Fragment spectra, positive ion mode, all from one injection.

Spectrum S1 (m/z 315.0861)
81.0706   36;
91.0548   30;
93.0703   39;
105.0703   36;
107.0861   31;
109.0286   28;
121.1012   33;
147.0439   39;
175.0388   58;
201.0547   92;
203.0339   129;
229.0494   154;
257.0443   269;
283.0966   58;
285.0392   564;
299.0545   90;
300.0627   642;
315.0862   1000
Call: Likely Jaranol, COc1cc(O)c2c(=O)c(OC)c(-c3ccc(O)cc3)oc2c1 or a close isomer (C17H14O6, [M+H]+). CE 27.5.
Peak assignments: 315.0862: C17H15O6+ precursor | 300.0627: C16H12O6+• | 299.0545: C16H11O6+ loss of CH4 | 285.0392: C15H9O6+ loss of C2H6 | 257.0443: C14H9O5+ loss of C3H6O | 229.0494: C13H9O4+ loss of C4H6O2 | 203.0339: C11H7O4+ | 201.0547: C12H9O3+ | 175.0388: C10H7O3+ | 147.0439: C9H7O2+ | 109.0286: C6H5O2+ | 105.0703: C8H9+ | 93.0703: C7H9+ | 91.0548: C7H7+ | 81.0706: C6H9+
Candidates for C17H14O6 [M+H]+, with the chance of each: Ermanin, COc1ccc(-c2oc3cc(O)cc(O)c3c(=O)c2OC)cc1: 17% | Jaranol, COc1cc(O)c2c(=O)c(OC)c(-c3ccc(O)cc3)oc2c1: 5% | Flavone + 2O + 2MeO, COc1c(-c2ccccc2)oc2c(OC)c(O)cc(O)c2c1=O: 3% | not listed: 75%

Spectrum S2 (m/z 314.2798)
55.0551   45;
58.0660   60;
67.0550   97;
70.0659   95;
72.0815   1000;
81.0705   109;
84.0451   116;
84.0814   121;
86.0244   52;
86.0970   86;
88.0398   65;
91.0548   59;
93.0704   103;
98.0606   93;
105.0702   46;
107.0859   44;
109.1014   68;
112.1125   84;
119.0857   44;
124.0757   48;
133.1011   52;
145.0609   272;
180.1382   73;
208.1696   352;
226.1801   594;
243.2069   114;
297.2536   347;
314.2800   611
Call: C17H36N3O2+; most likely C17H35N3O2 as [M+H]+. No structure assigned. CE 27.5.
Peak assignments: 314.2800: C17H36N3O2+ precursor | 297.2536: C17H33N2O2+ loss of NH3 | 243.2069: C13H27N2O2+ loss of C4H9N | 226.1801: C13H24NO2+ loss of C4H12N2 | 133.1011: C10H13+ | 124.0757: C7H10NO+ | 119.0857: C9H11+ | 112.1125: C7H14N+ | 109.1014: C8H13+ | 107.0859: C8H11+ | 105.0702: C8H9+ | 98.0606: C5H8NO+ | 93.0704: C7H9+ | 91.0548: C7H7+ | 88.0398: C3H6NO2+ | 86.0970: C5H12N+ | 86.0244: C3H4NO2+ | 84.0814: C5H10N+ | 84.0451: C4H6NO+ | 81.0705: C6H9+ | 72.0815: C4H10N+ | 70.0659: C4H8N+ | 67.0550: C5H7+ | 58.0660: C3H8N+ | 55.0551: C4H7+

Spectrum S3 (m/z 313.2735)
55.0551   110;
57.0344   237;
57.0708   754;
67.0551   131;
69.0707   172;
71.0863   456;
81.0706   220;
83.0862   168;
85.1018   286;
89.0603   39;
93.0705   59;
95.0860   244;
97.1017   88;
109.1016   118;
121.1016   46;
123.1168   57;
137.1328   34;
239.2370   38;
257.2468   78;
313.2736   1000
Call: Probably MG 16:0, C19H38O4, as [M+H-H2O]+. CE 27.5.
Peak assignments: 313.2736: C19H37O3+ precursor | 257.2468: C16H33O2+ loss of C3H4O | 239.2370: C16H31O+ loss of C3H6O2 | 137.1328: C10H17+ | 123.1168: C9H15+ | 121.1016: C9H13+ | 109.1016: C8H13+ | 97.1017: C7H13+ | 95.0860: C7H11+ | 93.0705: C7H9+ | 85.1018: C6H13+ | 83.0862: C6H11+ | 81.0706: C6H9+ | 71.0863: C5H11+ | 69.0707: C5H9+ | 67.0551: C5H7+ | 57.0708: C4H9+ | 57.0344: C3H5O+ | 55.0551: C4H7+

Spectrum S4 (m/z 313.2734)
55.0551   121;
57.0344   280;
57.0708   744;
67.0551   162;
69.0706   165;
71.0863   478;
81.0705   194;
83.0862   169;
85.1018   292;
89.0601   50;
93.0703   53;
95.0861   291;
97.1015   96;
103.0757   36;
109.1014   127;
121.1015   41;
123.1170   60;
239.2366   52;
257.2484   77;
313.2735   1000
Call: Probably MG 16:0, C19H38O4, as [M+H-H2O]+. CE 27.5.
Peak assignments: 313.2735: C19H37O3+ precursor | 257.2484: C16H33O2+ loss of C3H4O | 239.2366: C16H31O+ loss of C3H6O2 | 123.1170: C9H15+ | 121.1015: C9H13+ | 109.1014: C8H13+ | 103.0757: C5H11O2+ | 97.1015: C7H13+ | 95.0861: C7H11+ | 93.0703: C7H9+ | 85.1018: C6H13+ | 83.0862: C6H11+ | 81.0705: C6H9+ | 71.0863: C5H11+ | 69.0706: C5H9+ | 67.0551: C5H7+ | 57.0708: C4H9+ | 57.0344: C3H5O+ | 55.0551: C4H7+

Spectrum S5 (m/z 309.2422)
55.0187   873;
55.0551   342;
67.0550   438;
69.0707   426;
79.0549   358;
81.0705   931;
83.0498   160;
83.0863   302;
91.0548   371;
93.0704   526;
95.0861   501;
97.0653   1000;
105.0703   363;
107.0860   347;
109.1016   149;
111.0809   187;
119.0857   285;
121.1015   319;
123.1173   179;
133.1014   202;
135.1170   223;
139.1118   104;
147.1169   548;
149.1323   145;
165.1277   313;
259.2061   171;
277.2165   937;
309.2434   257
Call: A weak lead: FA 18:3;O methyl ester, C19H32O3, [M+H]+. CE 27.5.
Peak assignments: 309.2434: C19H33O3+ precursor | 277.2165: C18H29O2+ loss of CH4O | 259.2061: C18H27O+ loss of CH6O2 | 165.1277: C11H17O+ | 149.1323: C11H17+ | 147.1169: C11H15+ | 139.1118: C9H15O+ | 135.1170: C10H15+ | 133.1014: C10H13+ | 123.1173: C9H15+ | 121.1015: C9H13+ | 119.0857: C9H11+ | 111.0809: C7H11O+ | 109.1016: C8H13+ | 107.0860: C8H11+ | 105.0703: C8H9+ | 97.0653: C6H9O+ | 95.0861: C7H11+ | 93.0704: C7H9+ | 91.0548: C7H7+ | 83.0863: C6H11+ | 83.0498: C5H7O+ | 81.0705: C6H9+ | 79.0549: C6H7+ | 69.0707: C5H9+ | 67.0550: C5H7+ | 55.0551: C4H7+ | 55.0187: C3H3O+

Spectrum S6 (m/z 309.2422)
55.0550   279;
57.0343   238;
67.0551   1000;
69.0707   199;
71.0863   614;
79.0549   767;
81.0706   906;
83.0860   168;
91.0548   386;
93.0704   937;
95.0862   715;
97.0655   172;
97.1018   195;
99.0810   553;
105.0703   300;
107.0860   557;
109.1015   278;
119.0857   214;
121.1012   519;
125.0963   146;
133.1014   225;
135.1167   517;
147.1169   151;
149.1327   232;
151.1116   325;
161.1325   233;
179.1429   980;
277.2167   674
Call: A weak lead: FA 18:3;O methyl ester, C19H32O3, [M+H]+. CE 27.5.
Peak assignments: 277.2167: C18H29O2+ loss of CH4O | 179.1429: C12H19O+ | 161.1325: C12H17+ | 151.1116: C10H15O+ | 149.1327: C11H17+ | 147.1169: C11H15+ | 135.1167: C10H15+ | 133.1014: C10H13+ | 125.0963: C8H13O+ | 121.1012: C9H13+ | 119.0857: C9H11+ | 109.1015: C8H13+ | 107.0860: C8H11+ | 105.0703: C8H9+ | 99.0810: C6H11O+ | 97.1018: C7H13+ | 97.0655: C6H9O+ | 95.0862: C7H11+ | 93.0704: C7H9+ | 91.0548: C7H7+ | 83.0860: C6H11+ | 81.0706: C6H9+ | 79.0549: C6H7+ | 71.0863: C5H11+ | 69.0707: C5H9+ | 67.0551: C5H7+ | 57.0343: C3H5O+ | 55.0550: C4H7+

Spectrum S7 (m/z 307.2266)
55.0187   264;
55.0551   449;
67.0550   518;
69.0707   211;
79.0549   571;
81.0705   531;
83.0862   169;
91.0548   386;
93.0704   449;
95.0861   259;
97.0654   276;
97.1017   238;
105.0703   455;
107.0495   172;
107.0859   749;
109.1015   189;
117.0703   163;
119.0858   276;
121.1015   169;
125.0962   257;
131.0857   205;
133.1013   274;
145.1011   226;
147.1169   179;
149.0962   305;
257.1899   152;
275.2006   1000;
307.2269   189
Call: A weak lead: FA 18:4;O methyl ester, C19H30O3, [M+H]+. CE 27.5.
Peak assignments: 307.2269: C19H31O3+ precursor | 275.2006: C18H27O2+ loss of CH4O | 257.1899: C18H25O+ loss of CH6O2 | 149.0962: C10H13O+ | 147.1169: C11H15+ | 145.1011: C11H13+ | 133.1013: C10H13+ | 131.0857: C10H11+ | 125.0962: C8H13O+ | 121.1015: C9H13+ | 119.0858: C9H11+ | 117.0703: C9H9+ | 109.1015: C8H13+ | 107.0859: C8H11+ | 107.0495: C7H7O+ | 105.0703: C8H9+ | 97.1017: C7H13+ | 97.0654: C6H9O+ | 95.0861: C7H11+ | 93.0704: C7H9+ | 91.0548: C7H7+ | 83.0862: C6H11+ | 81.0705: C6H9+ | 79.0549: C6H7+ | 69.0707: C5H9+ | 67.0550: C5H7+ | 55.0551: C4H7+ | 55.0187: C3H3O+

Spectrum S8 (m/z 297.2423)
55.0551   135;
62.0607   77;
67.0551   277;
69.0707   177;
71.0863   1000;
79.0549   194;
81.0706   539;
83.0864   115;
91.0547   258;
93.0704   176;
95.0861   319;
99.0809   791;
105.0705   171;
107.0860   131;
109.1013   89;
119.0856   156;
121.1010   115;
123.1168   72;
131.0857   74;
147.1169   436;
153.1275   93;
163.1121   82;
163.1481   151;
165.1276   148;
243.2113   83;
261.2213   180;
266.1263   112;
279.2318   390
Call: A weak lead: FA 18:2;O, C18H32O3, [M+H]+. CE 27.5.
Peak assignments: 279.2318: C18H31O2+ loss of H2O | 261.2213: C18H29O+ loss of 2 H2O | 243.2113: C18H27+ loss of 3 H2O | 165.1276: C11H17O+ | 163.1481: C12H19+ | 163.1121: C11H15O+ | 153.1275: C10H17O+ | 147.1169: C11H15+ | 131.0857: C10H11+ | 123.1168: C9H15+ | 121.1010: C9H13+ | 119.0856: C9H11+ | 109.1013: C8H13+ | 107.0860: C8H11+ | 105.0705: C8H9+ | 99.0809: C6H11O+ | 95.0861: C7H11+ | 93.0704: C7H9+ | 91.0547: C7H7+ | 83.0864: C6H11+ | 81.0706: C6H9+ | 79.0549: C6H7+ | 71.0863: C5H11+ | 69.0707: C5H9+ | 67.0551: C5H7+ | 55.0551: C4H7+

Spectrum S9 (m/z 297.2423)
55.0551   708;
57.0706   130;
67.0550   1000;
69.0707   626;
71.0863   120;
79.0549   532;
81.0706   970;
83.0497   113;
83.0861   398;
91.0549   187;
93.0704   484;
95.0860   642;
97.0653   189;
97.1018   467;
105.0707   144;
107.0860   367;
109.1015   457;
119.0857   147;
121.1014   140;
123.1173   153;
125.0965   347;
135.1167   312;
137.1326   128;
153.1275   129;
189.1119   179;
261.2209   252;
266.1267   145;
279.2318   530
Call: A weak lead: FA 18:1;O2, C18H34O4, [M+H-H2O]+. CE 27.5.
Peak assignments: 279.2318: C18H31O2+ loss of H2O | 261.2209: C18H29O+ loss of 2 H2O | 153.1275: C10H17O+ | 137.1326: C10H17+ | 135.1167: C10H15+ | 125.0965: C8H13O+ | 123.1173: C9H15+ | 121.1014: C9H13+ | 119.0857: C9H11+ | 109.1015: C8H13+ | 107.0860: C8H11+ | 105.0707: C8H9+ | 97.1018: C7H13+ | 97.0653: C6H9O+ | 95.0860: C7H11+ | 93.0704: C7H9+ | 91.0549: C7H7+ | 83.0861: C6H11+ | 83.0497: C5H7O+ | 81.0706: C6H9+ | 79.0549: C6H7+ | 71.0863: C5H11+ | 69.0707: C5H9+ | 67.0550: C5H7+ | 57.0706: C4H9+ | 55.0551: C4H7+

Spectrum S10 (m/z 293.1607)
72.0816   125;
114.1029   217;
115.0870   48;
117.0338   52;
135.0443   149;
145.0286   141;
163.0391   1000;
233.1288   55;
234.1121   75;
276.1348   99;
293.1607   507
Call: Tentatively Caffeoylagmatine, NC(N)=NCCCCNC(=O)C=Cc1ccc(O)c(O)c1 (C14H20N4O3, [M+H]+). CE 27.5.
Peak assignments: 293.1607: C14H21N4O3+ precursor | 276.1348: C14H18N3O3+ loss of NH3 | 234.1121: C13H16NO3+ loss of CH5N3 | 233.1288: C13H17N2O2+ loss of CH4N2O | 163.0391: C9H7O3+ | 145.0286: C9H5O2+ | 135.0443: C8H7O2+ | 117.0338: C8H5O+ | 115.0870: C5H11N2O+ | 114.1029: C5H12N3+ | 72.0816: C4H10N+
Candidates for C14H20N4O3 [M+H]+, with the chance of each: Caffeoylagmatine, NC(N)=NCCCCNC(=O)C=Cc1ccc(O)c(O)c1: 54% | NCCCCN=C(N)NC(=O)C=Cc1ccc(O)c(O)c1: 4% | not listed: 42%

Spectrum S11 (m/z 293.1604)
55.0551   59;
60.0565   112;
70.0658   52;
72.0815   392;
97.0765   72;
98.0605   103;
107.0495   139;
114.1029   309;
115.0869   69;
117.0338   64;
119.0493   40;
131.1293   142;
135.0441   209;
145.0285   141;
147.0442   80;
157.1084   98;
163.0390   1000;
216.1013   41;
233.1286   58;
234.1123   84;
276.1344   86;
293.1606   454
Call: Tentatively Caffeoylagmatine, NC(N)=NCCCCNC(=O)C=Cc1ccc(O)c(O)c1 (C14H20N4O3, [M+H]+). CE 27.5.
Peak assignments: 293.1606: C14H21N4O3+ precursor | 276.1344: C14H18N3O3+ loss of NH3 | 234.1123: C13H16NO3+ loss of CH5N3 | 233.1286: C13H17N2O2+ loss of CH4N2O | 216.1013: C13H14NO2+ loss of CH7N3O | 163.0390: C9H7O3+ | 157.1084: C6H13N4O+ | 147.0442: C9H7O2+ | 145.0285: C9H5O2+ | 135.0441: C8H7O2+ | 131.1293: C5H15N4+ | 119.0493: C8H7O+ | 117.0338: C8H5O+ | 115.0869: C5H11N2O+ | 114.1029: C5H12N3+ | 107.0495: C7H7O+ | 98.0605: C5H8NO+ | 97.0765: C5H9N2+ | 72.0815: C4H10N+ | 70.0658: C4H8N+ | 55.0551: C4H7+
Candidates for C14H20N4O3 [M+H]+, with the chance of each: Caffeoylagmatine, NC(N)=NCCCCNC(=O)C=Cc1ccc(O)c(O)c1: 51% | NCCCCN=C(N)NC(=O)C=Cc1ccc(O)c(O)c1: 4% | not listed: 45%

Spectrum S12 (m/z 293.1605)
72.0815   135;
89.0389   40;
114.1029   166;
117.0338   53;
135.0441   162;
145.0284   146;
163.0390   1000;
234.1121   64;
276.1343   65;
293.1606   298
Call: Tentatively Caffeoylagmatine, NC(N)=NCCCCNC(=O)C=Cc1ccc(O)c(O)c1 (C14H20N4O3, [M+H]+). Likely class: Cinnamic acids and derivatives. CE 27.5.
Peak assignments: 293.1606: C14H21N4O3+ precursor | 276.1343: C14H18N3O3+ loss of NH3 | 234.1121: C13H16NO3+ loss of CH5N3 | 163.0390: C9H7O3+ | 145.0284: C9H5O2+ | 135.0441: C8H7O2+ | 117.0338: C8H5O+ | 114.1029: C5H12N3+ | 89.0389: C7H5+ | 72.0815: C4H10N+
Candidates for C14H20N4O3 [M+H]+, with the chance of each: Caffeoylagmatine, NC(N)=NCCCCNC(=O)C=Cc1ccc(O)c(O)c1: 54% | NCCCCN=C(N)NC(=O)C=Cc1ccc(O)c(O)c1: 4% | not listed: 42%

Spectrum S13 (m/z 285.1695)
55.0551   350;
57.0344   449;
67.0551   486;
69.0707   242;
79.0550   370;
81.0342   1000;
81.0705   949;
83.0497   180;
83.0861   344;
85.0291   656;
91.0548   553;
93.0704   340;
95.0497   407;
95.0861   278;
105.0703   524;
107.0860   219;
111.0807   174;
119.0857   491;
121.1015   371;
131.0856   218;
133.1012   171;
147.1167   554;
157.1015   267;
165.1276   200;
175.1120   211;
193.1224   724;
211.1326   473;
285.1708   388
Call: C15H25O5+; most likely C15H24O5 as [M+H]+. No structure assigned. Likely class: Fatty Acyls. CE 27.5.
Peak assignments: 285.1708: C15H25O5+ precursor | 211.1326: C12H19O3+ loss of C3H6O2 | 193.1224: C12H17O2+ loss of C3H8O3 | 175.1120: C12H15O+ | 165.1276: C11H17O+ | 157.1015: C12H13+ | 147.1167: C11H15+ | 133.1012: C10H13+ | 131.0856: C10H11+ | 121.1015: C9H13+ | 119.0857: C9H11+ | 111.0807: C7H11O+ | 107.0860: C8H11+ | 105.0703: C8H9+ | 95.0861: C7H11+ | 95.0497: C6H7O+ | 93.0704: C7H9+ | 91.0548: C7H7+ | 85.0291: C4H5O2+ | 83.0861: C6H11+ | 83.0497: C5H7O+ | 81.0705: C6H9+ | 81.0342: C5H5O+ | 79.0550: C6H7+ | 69.0707: C5H9+ | 67.0551: C5H7+ | 57.0344: C3H5O+ | 55.0551: C4H7+
Candidates for C15H24O5 [M+H]+, with the chance of each: O=C(CCCCCCCc1ccco1)OCC(O)CO (in silico): 11% | CCC=CCC1C(=O)CCC1CC(=O)OCC(O)CO: 10% | not listed: 79%

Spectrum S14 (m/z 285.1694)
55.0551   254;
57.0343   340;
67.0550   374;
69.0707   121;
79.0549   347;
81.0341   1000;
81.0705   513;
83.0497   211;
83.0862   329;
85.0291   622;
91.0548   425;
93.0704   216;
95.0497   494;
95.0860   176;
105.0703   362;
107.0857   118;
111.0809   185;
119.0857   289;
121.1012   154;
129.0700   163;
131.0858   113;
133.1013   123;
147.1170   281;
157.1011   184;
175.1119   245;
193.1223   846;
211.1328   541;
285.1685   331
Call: C15H25O5+; most likely C15H24O5 as [M+H]+. No structure assigned. CE 27.5.
Peak assignments: 285.1685: C15H25O5+ precursor | 211.1328: C12H19O3+ loss of C3H6O2 | 193.1223: C12H17O2+ loss of C3H8O3 | 175.1119: C12H15O+ | 157.1011: C12H13+ | 147.1170: C11H15+ | 133.1013: C10H13+ | 131.0858: C10H11+ | 129.0700: C10H9+ | 121.1012: C9H13+ | 119.0857: C9H11+ | 111.0809: C7H11O+ | 107.0857: C8H11+ | 105.0703: C8H9+ | 95.0860: C7H11+ | 95.0497: C6H7O+ | 93.0704: C7H9+ | 91.0548: C7H7+ | 85.0291: C4H5O2+ | 83.0862: C6H11+ | 83.0497: C5H7O+ | 81.0705: C6H9+ | 81.0341: C5H5O+ | 79.0549: C6H7+ | 69.0707: C5H9+ | 67.0550: C5H7+ | 57.0343: C3H5O+ | 55.0551: C4H7+
Candidates for C15H24O5 [M+H]+, with the chance of each: O=C(CCCCCCCc1ccco1)OCC(O)CO (in silico): 11% | CCC=CCC1C(=O)CCC1CC(=O)OCC(O)CO: 10% | not listed: 79%

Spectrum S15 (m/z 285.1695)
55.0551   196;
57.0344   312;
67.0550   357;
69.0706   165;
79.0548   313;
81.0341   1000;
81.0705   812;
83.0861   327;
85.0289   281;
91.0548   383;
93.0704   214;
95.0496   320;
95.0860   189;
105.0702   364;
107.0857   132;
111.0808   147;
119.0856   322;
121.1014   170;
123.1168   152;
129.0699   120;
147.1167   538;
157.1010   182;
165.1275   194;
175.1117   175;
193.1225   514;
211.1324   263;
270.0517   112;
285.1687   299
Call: C15H25O5+; most likely C15H24O5 as [M+H]+. No structure assigned. CE 27.5.
Peak assignments: 285.1687: C15H25O5+ precursor | 211.1324: C12H19O3+ loss of C3H6O2 | 193.1225: C12H17O2+ loss of C3H8O3 | 175.1117: C12H15O+ | 165.1275: C11H17O+ | 157.1010: C12H13+ | 147.1167: C11H15+ | 129.0699: C10H9+ | 123.1168: C9H15+ | 121.1014: C9H13+ | 119.0856: C9H11+ | 111.0808: C7H11O+ | 107.0857: C8H11+ | 105.0702: C8H9+ | 95.0860: C7H11+ | 95.0496: C6H7O+ | 93.0704: C7H9+ | 91.0548: C7H7+ | 85.0289: C4H5O2+ | 83.0861: C6H11+ | 81.0705: C6H9+ | 81.0341: C5H5O+ | 79.0548: C6H7+ | 69.0706: C5H9+ | 67.0550: C5H7+ | 57.0344: C3H5O+ | 55.0551: C4H7+
Candidates for C15H24O5 [M+H]+, with the chance of each: O=C(CCCCCCCc1ccco1)OCC(O)CO (in silico): 11% | CCC=CCC1C(=O)CCC1CC(=O)OCC(O)CO: 10% | not listed: 79%

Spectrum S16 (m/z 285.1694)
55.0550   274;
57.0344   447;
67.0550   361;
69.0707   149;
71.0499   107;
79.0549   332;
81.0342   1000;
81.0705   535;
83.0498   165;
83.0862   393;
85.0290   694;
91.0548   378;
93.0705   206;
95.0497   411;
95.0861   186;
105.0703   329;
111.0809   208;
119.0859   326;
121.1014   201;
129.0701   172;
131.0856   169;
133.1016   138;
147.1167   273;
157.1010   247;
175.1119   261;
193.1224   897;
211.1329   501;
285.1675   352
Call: C15H25O5+; most likely C15H24O5 as [M+H]+. No structure assigned. CE 27.5.
Peak assignments: 285.1675: C15H25O5+ precursor | 211.1329: C12H19O3+ loss of C3H6O2 | 193.1224: C12H17O2+ loss of C3H8O3 | 175.1119: C12H15O+ | 157.1010: C12H13+ | 147.1167: C11H15+ | 133.1016: C10H13+ | 131.0856: C10H11+ | 129.0701: C10H9+ | 121.1014: C9H13+ | 119.0859: C9H11+ | 111.0809: C7H11O+ | 105.0703: C8H9+ | 95.0861: C7H11+ | 95.0497: C6H7O+ | 93.0705: C7H9+ | 91.0548: C7H7+ | 85.0290: C4H5O2+ | 83.0862: C6H11+ | 83.0498: C5H7O+ | 81.0705: C6H9+ | 81.0342: C5H5O+ | 79.0549: C6H7+ | 71.0499: C4H7O+ | 69.0707: C5H9+ | 67.0550: C5H7+ | 57.0344: C3H5O+ | 55.0550: C4H7+
Candidates for C15H24O5 [M+H]+, with the chance of each: O=C(CCCCCCCc1ccco1)OCC(O)CO (in silico): 11% | CCC=CCC1C(=O)CCC1CC(=O)OCC(O)CO: 10% | not listed: 79%

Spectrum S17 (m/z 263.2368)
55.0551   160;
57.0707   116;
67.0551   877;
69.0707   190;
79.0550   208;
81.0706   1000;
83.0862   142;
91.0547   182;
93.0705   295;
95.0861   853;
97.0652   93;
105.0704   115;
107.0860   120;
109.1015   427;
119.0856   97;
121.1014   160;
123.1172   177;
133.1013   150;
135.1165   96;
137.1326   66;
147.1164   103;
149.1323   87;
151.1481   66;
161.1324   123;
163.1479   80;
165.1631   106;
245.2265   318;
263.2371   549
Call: Composition C18H31O+; not identified further. CE 27.5.
Peak assignments: 263.2371: C18H31O+ precursor | 245.2265: C18H29+ loss of H2O | 165.1631: C12H21+ loss of C6H10O | 163.1479: C12H19+ | 161.1324: C12H17+ | 151.1481: C11H19+ | 149.1323: C11H17+ | 147.1164: C11H15+ | 137.1326: C10H17+ | 135.1165: C10H15+ | 133.1013: C10H13+ | 123.1172: C9H15+ | 121.1014: C9H13+ | 119.0856: C9H11+ | 109.1015: C8H13+ | 107.0860: C8H11+ | 105.0704: C8H9+ | 97.0652: C6H9O+ | 95.0861: C7H11+ | 93.0705: C7H9+ | 91.0547: C7H7+ | 83.0862: C6H11+ | 81.0706: C6H9+ | 79.0550: C6H7+ | 69.0707: C5H9+ | 67.0551: C5H7+ | 57.0707: C4H9+ | 55.0551: C4H7+

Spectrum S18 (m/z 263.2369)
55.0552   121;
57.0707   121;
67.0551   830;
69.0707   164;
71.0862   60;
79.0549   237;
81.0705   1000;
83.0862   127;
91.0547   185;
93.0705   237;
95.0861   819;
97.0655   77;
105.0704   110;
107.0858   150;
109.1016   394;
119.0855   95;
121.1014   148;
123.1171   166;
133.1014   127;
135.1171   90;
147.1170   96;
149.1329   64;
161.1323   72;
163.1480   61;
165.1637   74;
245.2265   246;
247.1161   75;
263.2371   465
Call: Composition C18H31O+; not identified further. Likely class: Fatty Acyls. CE 27.5.
Peak assignments: 263.2371: C18H31O+ precursor | 245.2265: C18H29+ loss of H2O | 165.1637: C12H21+ loss of C6H10O | 163.1480: C12H19+ | 161.1323: C12H17+ | 149.1329: C11H17+ | 147.1170: C11H15+ | 135.1171: C10H15+ | 133.1014: C10H13+ | 123.1171: C9H15+ | 121.1014: C9H13+ | 119.0855: C9H11+ | 109.1016: C8H13+ | 107.0858: C8H11+ | 105.0704: C8H9+ | 97.0655: C6H9O+ | 95.0861: C7H11+ | 93.0705: C7H9+ | 91.0547: C7H7+ | 83.0862: C6H11+ | 81.0705: C6H9+ | 79.0549: C6H7+ | 71.0862: C5H11+ | 69.0707: C5H9+ | 67.0551: C5H7+ | 57.0707: C4H9+ | 55.0552: C4H7+

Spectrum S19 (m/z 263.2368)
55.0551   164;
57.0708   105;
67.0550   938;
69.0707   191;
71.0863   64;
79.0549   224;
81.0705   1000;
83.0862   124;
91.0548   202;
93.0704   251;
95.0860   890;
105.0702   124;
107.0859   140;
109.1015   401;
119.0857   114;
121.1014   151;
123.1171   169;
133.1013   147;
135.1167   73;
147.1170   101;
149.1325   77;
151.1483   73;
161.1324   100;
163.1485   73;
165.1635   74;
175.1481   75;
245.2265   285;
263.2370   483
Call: Composition C18H31O+; not identified further. CE 27.5.
Peak assignments: 263.2370: C18H31O+ precursor | 245.2265: C18H29+ loss of H2O | 175.1481: C13H19+ loss of C5H12O | 165.1635: C12H21+ loss of C6H10O | 163.1485: C12H19+ | 161.1324: C12H17+ | 151.1483: C11H19+ | 149.1325: C11H17+ | 147.1170: C11H15+ | 135.1167: C10H15+ | 133.1013: C10H13+ | 123.1171: C9H15+ | 121.1014: C9H13+ | 119.0857: C9H11+ | 109.1015: C8H13+ | 107.0859: C8H11+ | 105.0702: C8H9+ | 95.0860: C7H11+ | 93.0704: C7H9+ | 91.0548: C7H7+ | 83.0862: C6H11+ | 81.0705: C6H9+ | 79.0549: C6H7+ | 71.0863: C5H11+ | 69.0707: C5H9+ | 67.0550: C5H7+ | 57.0708: C4H9+ | 55.0551: C4H7+

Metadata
Species named by the depositors: Albizia julibrissin
MS platform: Q Exactive
Study: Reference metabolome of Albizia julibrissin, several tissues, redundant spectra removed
